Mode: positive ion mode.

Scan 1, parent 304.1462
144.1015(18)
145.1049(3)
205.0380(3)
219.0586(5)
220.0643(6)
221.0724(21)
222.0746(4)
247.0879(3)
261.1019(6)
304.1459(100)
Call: Ion formula probably C16H19FN3O2+. tR 2.7 min.
Ranked candidates for C16H18FN3O2 [M+H]+: O=c1ccn(C2CC2)c2cc(N3CCNCC3)c(F)c(O)c12 (in silico), p=0.11; O=c1ccn(C2CC2)c2c(O)c(N3CCNCC3)c(F)cc12 (in silico), p=0.04; none of these, p=0.85
Assigned peaks: 304.1459 precursor; 261.1019 C14H14FN2O2+ (loss of C2H5N); 247.0879 C13H12FN2O2+ (loss of C3H7N); 221.0724 C11H10FN2O2+ (loss of C5H9N); 220.0643 C11H9FN2O2+•; 144.1015 C7H14NO2+

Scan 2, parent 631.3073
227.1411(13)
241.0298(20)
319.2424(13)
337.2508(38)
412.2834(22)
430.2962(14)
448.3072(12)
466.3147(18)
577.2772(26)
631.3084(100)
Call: No confident match or formula. tR 4.1 min.

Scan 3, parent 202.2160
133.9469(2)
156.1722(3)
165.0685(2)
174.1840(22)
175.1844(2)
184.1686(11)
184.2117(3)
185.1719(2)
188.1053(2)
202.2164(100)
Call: Ion formula probably C12H28NO+. This scan alone may not settle the call. tR 4.5 min.
Assigned peaks: 202.2164 precursor; 174.1840 C10H24NO+ (loss of C2H4)

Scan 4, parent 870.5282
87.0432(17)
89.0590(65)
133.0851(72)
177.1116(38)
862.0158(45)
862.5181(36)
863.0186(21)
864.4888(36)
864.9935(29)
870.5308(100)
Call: Fragments with one fitting formula: 89.0590 C4H9O2+, 87.0432 C4H7O2+. tR 3.9 min.

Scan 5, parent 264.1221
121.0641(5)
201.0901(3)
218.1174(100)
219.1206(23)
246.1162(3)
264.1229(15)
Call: Formula candidates: C14H18NO4+ (45% of fragment height). If right, neutral C14H17NO4, [M+H]+. Assuming C14H18NO4+: assigned ions: 218.1174 C13H16NO2+, 121.0641 C8H9O+. Mass differences fit CH2O2 to 218.1174. tR 3.1 min.

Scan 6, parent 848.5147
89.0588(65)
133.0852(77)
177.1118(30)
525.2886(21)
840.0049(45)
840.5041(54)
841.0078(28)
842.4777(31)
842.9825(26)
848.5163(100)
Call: Fragments with one fitting formula: 89.0588 C4H9O2+. tR 3.9 min.

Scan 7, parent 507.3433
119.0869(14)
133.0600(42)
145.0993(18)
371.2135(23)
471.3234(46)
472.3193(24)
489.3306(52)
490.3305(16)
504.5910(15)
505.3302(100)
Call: Ion formula probably C28H47N2O6+. This scan alone may not settle the call. tR 4.6 min.

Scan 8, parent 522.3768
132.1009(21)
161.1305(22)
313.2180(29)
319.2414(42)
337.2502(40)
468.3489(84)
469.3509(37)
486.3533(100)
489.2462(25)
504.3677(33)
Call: Ion C30H52NO6+, likely [M+H]+ of C30H51NO6; structure open. tR 5.0 min.

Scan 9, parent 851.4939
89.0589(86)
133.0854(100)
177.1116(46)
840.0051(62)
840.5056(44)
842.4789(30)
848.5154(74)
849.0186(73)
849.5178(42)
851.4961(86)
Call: Fragments with one fitting formula: 89.0589 C4H9O2+. tR 3.9 min.

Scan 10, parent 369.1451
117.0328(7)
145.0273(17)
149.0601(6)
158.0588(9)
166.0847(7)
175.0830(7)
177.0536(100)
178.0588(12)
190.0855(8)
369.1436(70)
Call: Ion C20H21N2O5+, likely [M+H]+ of C20H20N2O5; structure open. tR 2.9 min.
Assigned peaks: 369.1436 precursor; 190.0855 C11H12NO2+; 177.0536 C10H9O3+; 158.0588 C10H8NO+; 149.0601 C9H9O2+; 145.0273 C9H5O2+; 117.0328 C8H5O+

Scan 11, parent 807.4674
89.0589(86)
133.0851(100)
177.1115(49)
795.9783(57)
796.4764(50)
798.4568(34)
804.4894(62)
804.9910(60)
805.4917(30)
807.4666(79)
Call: Fragments with one fitting formula: 89.0589 C4H9O2+. tR 3.8 min.

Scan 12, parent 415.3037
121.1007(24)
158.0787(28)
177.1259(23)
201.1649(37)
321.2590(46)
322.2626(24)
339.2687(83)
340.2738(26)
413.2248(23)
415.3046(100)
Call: Fragments with one fitting formula: 121.1007 C9H13+. tR 4.2 min.

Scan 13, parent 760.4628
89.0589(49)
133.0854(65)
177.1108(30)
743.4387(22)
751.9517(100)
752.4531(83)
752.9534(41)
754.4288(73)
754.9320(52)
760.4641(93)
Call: Fragments with one fitting formula: 89.0589 C4H9O2+. tR 3.8 min.

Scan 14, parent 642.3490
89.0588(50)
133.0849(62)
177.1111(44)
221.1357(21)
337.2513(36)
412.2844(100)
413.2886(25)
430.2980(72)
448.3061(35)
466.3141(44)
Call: Ion C32H52NO12+, likely [M+H]+ of C32H51NO12; structure open. This scan alone may not settle the call. tR 4.1 min.
Ranked candidates for C32H51NO12 [M+H]+: CC(CCC(=O)NCC(=O)O)C1CCC2C3C(O)CC4CC(OC5OC(C(=O)O)C(O)C(O)C5O)CCC4(C)C3CC(O)C12C, p=0.28; CC(CCC(=O)NCC(=O)O)C1CCC2C3CCC4CC(OC5OC(C(=O)O)C(O)C(O)C5O)CC(O)C4(C)C3CC(O)C12C, p=0.05; none of these, p=0.67
Assigned peaks: 466.3141 C26H44NO6+; 448.3061 C26H42NO5+; 412.2844 C26H38NO3+; 337.2513 C24H33O+; 177.1111 C8H17O4+; 133.0849 C6H13O3+; 89.0588 C4H9O2+

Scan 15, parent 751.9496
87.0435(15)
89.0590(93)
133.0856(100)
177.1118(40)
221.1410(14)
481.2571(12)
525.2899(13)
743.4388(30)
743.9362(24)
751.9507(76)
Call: Fragments with one fitting formula: 89.0590 C4H9O2+, 87.0435 C4H7O2+. tR 3.8 min.

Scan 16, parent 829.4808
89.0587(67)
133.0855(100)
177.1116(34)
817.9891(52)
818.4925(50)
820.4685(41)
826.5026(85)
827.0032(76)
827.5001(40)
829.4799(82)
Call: Fragments with one fitting formula: 89.0587 C4H9O2+. tR 3.8 min.

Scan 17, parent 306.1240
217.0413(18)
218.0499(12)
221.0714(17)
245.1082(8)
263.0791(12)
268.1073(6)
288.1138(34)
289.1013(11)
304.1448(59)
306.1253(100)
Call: Ion C15H17FN3O3+, likely [M+H]+ of C15H16FN3O3; structure open. tR 2.8 min.

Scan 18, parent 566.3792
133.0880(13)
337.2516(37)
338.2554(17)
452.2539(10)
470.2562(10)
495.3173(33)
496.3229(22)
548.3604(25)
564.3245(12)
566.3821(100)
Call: The ion is C30H52N3O7+. tR 4.2 min.

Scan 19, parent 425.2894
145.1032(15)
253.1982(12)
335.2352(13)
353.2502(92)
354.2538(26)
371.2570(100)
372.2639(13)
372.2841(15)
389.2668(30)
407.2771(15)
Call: Ion C24H41O6+, likely [M+H]+ of C24H40O6; structure open. Likely class: Steroids and steroid derivatives. tR 4.4 min.
Ranked candidates for C24H40O6 [M+H]+: CC(CCC(=O)O)C1CCC2C3C(O)CC4CCC(O)C(O)C4(C)C3CC(O)C12C, p=0.05; CC(CCC(=O)O)C1CCC2C3C(O)CC4(O)CC(O)CCC4(C)C3CC(O)C12C, p=0.03; CC(CCC(=O)O)C1CCC2C3C(O)CC4C(O)CC(O)CC4(C)C3CC(O)C12C, p=0.03; none of these, p=0.89
Assigned peaks: 407.2771 C24H39O5+ (loss of H2O); 389.2668 C24H37O4+ (loss of 2 H2O); 372.2639 C24H36O3+•; 371.2570 C24H35O3+ (loss of 3 H2O); 335.2352 C24H31O+ (loss of H10O5)

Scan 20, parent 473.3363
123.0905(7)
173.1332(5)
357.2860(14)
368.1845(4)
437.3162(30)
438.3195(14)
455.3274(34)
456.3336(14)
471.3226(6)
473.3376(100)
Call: Ion formula probably C28H45N2O4+. tR 4.6 min.
Assigned peaks: 473.3376 precursor; 455.3274 C28H43N2O3+ (loss of H2O); 437.3162 C28H41N2O2+ (loss of 2 H2O); 123.0905 C7H11N2+

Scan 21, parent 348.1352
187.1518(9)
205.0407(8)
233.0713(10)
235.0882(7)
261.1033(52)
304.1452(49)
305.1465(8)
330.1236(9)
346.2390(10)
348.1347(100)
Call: [M+H]+ of C17H18FN3O4, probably Ofloxacin impurity e, CC1COc2c(N3CCNCC3)c(F)cc3c(=O)c(C(=O)O)cn1c23. Likely class: Quinolines and derivatives. tR 3.0 min.
Ranked candidates for C17H18FN3O4 [M+H]+: Ofloxacin impurity e, CC1COc2c(N3CCNCC3)c(F)cc3c(=O)c(C(=O)O)cn1c23, p=0.73; none of these, p=0.27
Assigned peaks: 348.1347 precursor; 330.1236 C17H17FN3O3+ (loss of H2O); 304.1452 C16H19FN3O2+ (loss of CO2); 261.1033 C14H14FN2O2+ (loss of C3H5NO2); 235.0882 C12H12FN2O2+; 205.0407 C10H6FN2O2+

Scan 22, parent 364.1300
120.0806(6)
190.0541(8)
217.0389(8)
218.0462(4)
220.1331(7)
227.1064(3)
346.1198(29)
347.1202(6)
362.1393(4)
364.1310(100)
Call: Ion formula probably C17H19FN3O5+. tR 2.8 min.
Assigned peaks: 364.1310 precursor; 346.1198 C17H17FN3O4+ (loss of H2O); 220.1331 C13H18NO2+; 218.0462 C8H9FNO5+; 190.0541 C10H7FN2O+•; 120.0806 C8H10N+

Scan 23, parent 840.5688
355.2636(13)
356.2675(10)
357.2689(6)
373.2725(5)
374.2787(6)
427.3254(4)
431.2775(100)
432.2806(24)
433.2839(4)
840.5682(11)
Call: Ion formula probably C48H80NaO10+. The selected precursor is its M+1 isotope peak. tR 4.9 min.

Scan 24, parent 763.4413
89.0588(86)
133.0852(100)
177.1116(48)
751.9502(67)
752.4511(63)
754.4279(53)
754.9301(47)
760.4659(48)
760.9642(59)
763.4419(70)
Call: Fragments with one fitting formula: 89.0588 C4H9O2+. tR 3.8 min.

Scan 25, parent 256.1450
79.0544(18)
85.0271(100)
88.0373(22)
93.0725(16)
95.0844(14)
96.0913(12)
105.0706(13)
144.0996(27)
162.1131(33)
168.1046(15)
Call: Fragments with one fitting formula: 95.0844 C7H11+, 79.0544 C6H7+. tR 4.4 min.

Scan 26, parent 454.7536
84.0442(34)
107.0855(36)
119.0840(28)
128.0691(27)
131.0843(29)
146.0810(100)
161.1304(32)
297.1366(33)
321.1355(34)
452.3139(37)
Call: Fragments with one fitting formula: 146.0810 C6H12NO3+, 131.0843 C10H11+, 107.0855 C8H11+, 84.0442 C4H6NO+. tR 4.6 min.

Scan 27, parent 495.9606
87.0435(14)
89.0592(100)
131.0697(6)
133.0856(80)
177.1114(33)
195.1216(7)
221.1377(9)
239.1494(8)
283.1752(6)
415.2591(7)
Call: Fragments with one fitting formula: 89.0592 C4H9O2+, 87.0435 C4H7O2+. tR 3.8 min.

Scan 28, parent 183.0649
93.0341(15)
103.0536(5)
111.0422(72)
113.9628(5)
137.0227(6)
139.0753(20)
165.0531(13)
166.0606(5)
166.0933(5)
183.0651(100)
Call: Ion formula probably C9H11O4+. This spectrum alone may not be enough to confirm it. tR 3.0 min.

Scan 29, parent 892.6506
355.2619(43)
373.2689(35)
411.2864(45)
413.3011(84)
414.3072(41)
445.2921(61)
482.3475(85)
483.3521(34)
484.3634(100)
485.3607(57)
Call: Ion formula probably C51H90NO11+. tR 4.9 min.
Assigned peaks: 485.3607 C31H49O4+; 484.3634 C27H50NO6+; 482.3475 C27H48NO6+; 445.2921 C27H41O5+; 411.2864 C27H39O3+; 355.2619 C24H35O2+

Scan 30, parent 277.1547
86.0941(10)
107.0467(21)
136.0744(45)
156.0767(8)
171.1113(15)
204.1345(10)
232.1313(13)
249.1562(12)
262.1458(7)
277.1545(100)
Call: Ion C15H21N2O3+, likely [M+H]+ of C15H20N2O3; structure open. tR 2.8 min.

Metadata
Source: Homo sapiens
Acquired on: maXis
Study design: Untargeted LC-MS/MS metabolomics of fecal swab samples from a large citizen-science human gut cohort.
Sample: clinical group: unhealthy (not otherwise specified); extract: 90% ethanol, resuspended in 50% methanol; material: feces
Data set: AmericanGut3K dataset
Repository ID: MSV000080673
